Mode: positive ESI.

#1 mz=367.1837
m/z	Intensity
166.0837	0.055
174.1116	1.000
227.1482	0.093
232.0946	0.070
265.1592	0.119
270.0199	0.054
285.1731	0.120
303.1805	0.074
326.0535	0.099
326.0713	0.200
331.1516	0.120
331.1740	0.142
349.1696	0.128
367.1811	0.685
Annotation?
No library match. Tentative formulas, best first: C18H27N2O6+ (47% of fragment height). Eluted at 11.3 min.

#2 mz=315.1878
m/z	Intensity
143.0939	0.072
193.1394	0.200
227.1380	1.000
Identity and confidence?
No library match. Tentative formulas, best first: C15H27N2O5+ (61% of fragment height). Eluted at 11.3 min.

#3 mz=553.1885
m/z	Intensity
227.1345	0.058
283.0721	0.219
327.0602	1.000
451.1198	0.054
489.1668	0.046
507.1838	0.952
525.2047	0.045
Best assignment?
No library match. Tentative formulas, best first: C27H29N4O9+ (87% of fragment height). Mass differences fit CH2O2 to 507.1838. Eluted at 11.3 min.

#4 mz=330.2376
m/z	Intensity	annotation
72.0823	0.046
86.0968	0.177	C5H12N+
185.1646	1.000	C10H21N2O+ (loss of C6H11NO3)
195.9522	0.044
213.1581	0.922	C11H21N2O2+ (loss of C5H11NO2)
217.1545	0.155	C10H21N2O3+ (loss of C6H11NO)
231.1709	0.086	C11H23N2O3+ (loss of C5H9NO)
272.2585	0.052
284.0562	0.071
Best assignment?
Tentatively Ile-Val-Val, CCC(C)C(N)C(=O)NC(C(=O)NC(C(=O)O)C(C)C)C(C)C or a related isomer (C16H31N3O4, [M+H]+). Likely class: Polypeptides. Confidence 0.52. Eluted at 11.4 min.
Chance of each structure for C16H31N3O4 [M+H]+: Ile-Val-Val, CCC(C)C(N)C(=O)NC(C(=O)NC(C(=O)O)C(C)C)C(C)C 0.22; Leu-Val-Val, CC(C)CC(N)C(=O)NC(C(=O)NC(C(=O)O)C(C)C)C(C)C 0.19; Val-Leu-Val, CC(C)CC(NC(=O)C(N)C(C)C)C(=O)NC(C(=O)O)C(C)C 0.03; not listed 0.56

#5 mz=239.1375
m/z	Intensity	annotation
151.0338	0.048
175.1201	0.064
193.0464	0.093
221.1271	0.939	C12H17N2O2+ (loss of H2O)
239.1399	1.000	C12H19N2O3+ (precursor)
What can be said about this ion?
C12H19N2O3+; most likely C12H18N2O3 as [M+H]+. No structure assigned. A better scan would help confirm this. Confidence 0.77. Eluted at 11.4 min.

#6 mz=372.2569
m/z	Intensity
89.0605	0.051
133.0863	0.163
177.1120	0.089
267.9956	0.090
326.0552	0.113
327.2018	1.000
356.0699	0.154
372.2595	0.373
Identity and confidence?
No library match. No formula scored well. Mass differences fit C2H7N to 327.2018. Small ions: 133.0863 C6H13O3+, 89.0605 C4H9O2+. Eluted at 11.5 min.

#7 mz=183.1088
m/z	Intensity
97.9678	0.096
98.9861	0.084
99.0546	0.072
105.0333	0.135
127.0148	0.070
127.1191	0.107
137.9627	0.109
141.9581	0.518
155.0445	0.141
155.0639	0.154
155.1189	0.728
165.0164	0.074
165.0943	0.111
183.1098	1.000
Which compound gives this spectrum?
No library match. No formula scored well. Eluted at 11.6 min.

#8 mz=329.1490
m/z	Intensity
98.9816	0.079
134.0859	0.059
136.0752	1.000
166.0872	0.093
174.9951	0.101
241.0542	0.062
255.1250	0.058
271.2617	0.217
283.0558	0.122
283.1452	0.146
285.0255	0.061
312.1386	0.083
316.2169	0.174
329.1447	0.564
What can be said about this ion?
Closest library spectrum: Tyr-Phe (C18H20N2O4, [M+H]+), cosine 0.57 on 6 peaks; too weak to name it. No formula scored well. Mass differences fit CH2O2 to 283.1452. Eluted at 11.6 min.

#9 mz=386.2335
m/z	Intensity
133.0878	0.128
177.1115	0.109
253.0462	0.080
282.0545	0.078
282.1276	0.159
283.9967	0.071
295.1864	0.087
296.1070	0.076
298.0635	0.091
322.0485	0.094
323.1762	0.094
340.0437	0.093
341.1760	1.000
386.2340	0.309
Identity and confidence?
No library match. Tentative formulas, best first: C20H36NO4S+ (36% of fragment height). Eluted at 11.6 min.

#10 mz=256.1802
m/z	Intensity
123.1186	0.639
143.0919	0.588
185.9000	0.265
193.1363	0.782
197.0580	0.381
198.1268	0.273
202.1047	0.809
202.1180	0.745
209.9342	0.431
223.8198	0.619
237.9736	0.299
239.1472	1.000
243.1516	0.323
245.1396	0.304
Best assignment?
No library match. No formula scored well. Eluted at 11.6 min.

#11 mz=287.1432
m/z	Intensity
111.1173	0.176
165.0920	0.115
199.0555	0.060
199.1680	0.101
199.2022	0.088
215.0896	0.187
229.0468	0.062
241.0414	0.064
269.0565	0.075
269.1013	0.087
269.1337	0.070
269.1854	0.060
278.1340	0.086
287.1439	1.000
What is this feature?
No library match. No formula scored well. Mass differences fit H2O to 269.1337. Small ions: 111.1173 C8H15+. Eluted at 11.6 min.

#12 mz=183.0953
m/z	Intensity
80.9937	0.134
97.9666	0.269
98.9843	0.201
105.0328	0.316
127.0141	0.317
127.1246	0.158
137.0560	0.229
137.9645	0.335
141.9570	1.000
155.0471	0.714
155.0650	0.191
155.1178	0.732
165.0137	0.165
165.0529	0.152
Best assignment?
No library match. No formula scored well. Mass differences fit C2H4 to 155.0650. Eluted at 11.7 min.

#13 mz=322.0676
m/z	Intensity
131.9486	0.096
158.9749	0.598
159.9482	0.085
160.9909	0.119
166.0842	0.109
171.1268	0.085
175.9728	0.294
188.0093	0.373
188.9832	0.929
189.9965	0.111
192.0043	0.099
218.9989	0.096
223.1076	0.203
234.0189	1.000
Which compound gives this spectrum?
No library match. Tentative formulas, best first: C10H16N3O7S+ (68% of fragment height). Eluted at 11.7 min.

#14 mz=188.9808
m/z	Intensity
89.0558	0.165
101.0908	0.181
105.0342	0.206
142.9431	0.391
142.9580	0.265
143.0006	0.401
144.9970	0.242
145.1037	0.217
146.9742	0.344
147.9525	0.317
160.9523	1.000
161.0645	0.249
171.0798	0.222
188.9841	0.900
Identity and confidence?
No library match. No formula scored well. Eluted at 11.7 min.

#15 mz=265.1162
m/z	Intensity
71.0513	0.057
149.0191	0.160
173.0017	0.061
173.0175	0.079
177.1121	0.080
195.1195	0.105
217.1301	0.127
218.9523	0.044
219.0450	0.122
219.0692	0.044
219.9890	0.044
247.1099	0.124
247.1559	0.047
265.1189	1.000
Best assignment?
Tentative composition C13H17N2O4+. Eluted at 11.7 min.

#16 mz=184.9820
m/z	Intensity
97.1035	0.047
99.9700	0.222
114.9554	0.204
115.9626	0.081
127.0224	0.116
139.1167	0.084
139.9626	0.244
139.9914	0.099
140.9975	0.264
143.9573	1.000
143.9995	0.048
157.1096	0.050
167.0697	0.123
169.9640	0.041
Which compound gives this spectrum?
Likely inorganic or metal-containing ion. Confidence 0.80. Eluted at 11.7 min.

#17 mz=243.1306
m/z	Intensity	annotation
84.0471	0.056
86.0959	0.084	C5H12N+ (loss of C6H7NO4)
129.0659	0.039	C5H9N2O2+ (loss of C6H10O2)
132.1022	0.355	C6H14NO2+ (loss of C5H5NO2)
141.0708	0.043
155.1423	0.040	C10H19O+ (loss of CN2O3)
197.0482	0.042
197.1277	0.898	C10H17N2O2+ (loss of CH2O2)
225.1110	0.041
225.1243	0.038	C11H17N2O3+ (loss of H2O)
243.1320	1.000	C11H19N2O4+ (precursor)
Identity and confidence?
Tentative composition C11H19N2O4+. Likely class: Carboxylic acids and derivatives. Confidence 0.68. Eluted at 11.7 min.
Chance of each structure for C11H18N2O4 [M+H]+: Pyroglutamylleucine, CC(C)CC(NC(=O)C1CCC(=O)N1)C(=O)O 0.30; not listed 0.70

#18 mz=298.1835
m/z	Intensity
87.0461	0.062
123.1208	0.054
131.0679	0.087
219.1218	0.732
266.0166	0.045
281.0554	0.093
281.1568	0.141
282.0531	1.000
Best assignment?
The ion is C12H28NO7+. A better scan would help confirm this. Eluted at 11.7 min.

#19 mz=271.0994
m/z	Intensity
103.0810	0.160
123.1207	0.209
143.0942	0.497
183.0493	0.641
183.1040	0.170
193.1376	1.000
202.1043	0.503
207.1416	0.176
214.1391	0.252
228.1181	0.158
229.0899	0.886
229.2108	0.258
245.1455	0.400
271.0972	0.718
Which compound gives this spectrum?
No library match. No formula scored well. Mass differences fit C2H2O to 229.0899. Eluted at 11.8 min.

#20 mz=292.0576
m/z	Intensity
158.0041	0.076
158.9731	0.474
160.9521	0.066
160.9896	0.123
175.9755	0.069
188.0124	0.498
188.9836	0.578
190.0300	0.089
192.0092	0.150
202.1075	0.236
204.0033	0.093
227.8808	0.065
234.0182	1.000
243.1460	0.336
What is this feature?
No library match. Tentative formulas, best first: C9H14N3O6S+ (56% of fragment height). Eluted at 11.8 min.

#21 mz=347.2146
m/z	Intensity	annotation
128.1075	0.086	C7H14NO+
152.1061	0.253	C9H14NO+ (loss of C7H17NO5)
156.0970	0.066
174.1103	0.200
188.1236	0.097
189.1255	0.075
237.1902	0.060
241.1948	0.059
265.1956	0.073
269.1833	0.135
283.2071	0.121
311.1977	1.000	C16H27N2O4+ (loss of 2 H2O)
311.2297	0.050
329.2084	0.135	C16H29N2O5+ (loss of H2O)
Identity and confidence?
The ion is C16H31N2O6+. A better scan would help confirm this. Confidence 0.96. Eluted at 11.8 min.
Chance of each structure for C8H15NO3 [2M+H]+: N-acetyl-l-leucine, CC(=O)NC(CC(C)C)C(=O)O 0.30; N-Acetyl-allo-isoleucine, CCC(C)C(NC(C)=O)C(=O)O 0.04; N-acetyl-d-norleucine, CCCCC(NC(C)=O)C(=O)O 0.03; not listed 0.63

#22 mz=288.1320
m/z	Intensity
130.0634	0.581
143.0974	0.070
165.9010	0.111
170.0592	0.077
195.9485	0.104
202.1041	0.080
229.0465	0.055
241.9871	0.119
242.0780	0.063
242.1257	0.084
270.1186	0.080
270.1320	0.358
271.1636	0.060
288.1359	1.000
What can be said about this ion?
Tentative composition C15H18N3O3+. Eluted at 11.8 min.

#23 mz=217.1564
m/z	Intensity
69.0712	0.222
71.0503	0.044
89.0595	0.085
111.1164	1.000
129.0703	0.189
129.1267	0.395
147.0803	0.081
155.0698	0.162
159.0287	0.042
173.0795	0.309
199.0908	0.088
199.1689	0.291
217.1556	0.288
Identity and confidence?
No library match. No formula scored well. Small ions: 111.1164 C8H15+, 89.0595 C4H9O2+. Eluted at 11.8 min.

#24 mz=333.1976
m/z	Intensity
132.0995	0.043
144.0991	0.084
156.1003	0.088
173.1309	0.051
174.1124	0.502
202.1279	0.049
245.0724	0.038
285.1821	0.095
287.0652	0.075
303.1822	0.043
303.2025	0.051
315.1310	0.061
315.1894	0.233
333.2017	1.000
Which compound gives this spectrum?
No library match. Tentative formulas, best first: C15H29N2O6+ (51% of fragment height). Mass differences fit H2O to 315.1894. Eluted at 11.8 min.

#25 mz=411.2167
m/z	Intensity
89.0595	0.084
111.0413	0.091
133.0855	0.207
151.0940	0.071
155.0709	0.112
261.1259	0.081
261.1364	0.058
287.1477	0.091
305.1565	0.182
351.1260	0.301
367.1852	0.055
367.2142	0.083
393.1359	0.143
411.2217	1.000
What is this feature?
Tentative composition C18H35O10+. A better scan would help confirm this. Eluted at 11.9 min.

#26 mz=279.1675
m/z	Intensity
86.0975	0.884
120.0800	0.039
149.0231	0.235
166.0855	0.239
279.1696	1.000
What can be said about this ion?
C15H23N2O3+; most likely C15H22N2O3 as [M+H]+. No structure assigned. Eluted at 11.9 min.

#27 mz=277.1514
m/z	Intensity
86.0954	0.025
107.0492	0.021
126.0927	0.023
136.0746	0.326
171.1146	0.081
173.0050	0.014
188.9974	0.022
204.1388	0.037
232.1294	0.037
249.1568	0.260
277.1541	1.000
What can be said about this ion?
Tentative composition C15H21N2O3+. A better scan would help confirm this. Eluted at 12.0 min.

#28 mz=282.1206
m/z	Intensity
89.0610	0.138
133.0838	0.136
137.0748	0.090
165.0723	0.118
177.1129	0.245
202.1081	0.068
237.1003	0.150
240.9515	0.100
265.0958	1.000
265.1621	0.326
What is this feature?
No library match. No formula scored well. Mass differences fit NH3 to 265.0958, CH3NO to 237.1003. Eluted at 12.0 min.

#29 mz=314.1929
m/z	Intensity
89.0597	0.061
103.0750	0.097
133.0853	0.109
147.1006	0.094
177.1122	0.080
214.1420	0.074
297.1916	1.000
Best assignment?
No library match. Tentative formulas, best first: C16H28NO5+ (76% of fragment height). Under C16H28NO5+: fragment formulas: 214.1420 C11H20NO3+, 177.1122 C8H17O4+, 147.1006 C7H15O3+, 133.0853 C6H13O3+, 103.0750 C5H11O2+, 89.0597 C4H9O2+. Eluted at 12.0 min.

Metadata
Organism or sample type: Aspergillus sydowii
Acquired on: TripleTOF 5600
Run details: material: culture supernatant; strain: EXF-12860; method: TripleTOF 5600+ positive, Phenyl-Hexyl nanoLC; time: 4 days; treatment: 5.13 M NaCl
Data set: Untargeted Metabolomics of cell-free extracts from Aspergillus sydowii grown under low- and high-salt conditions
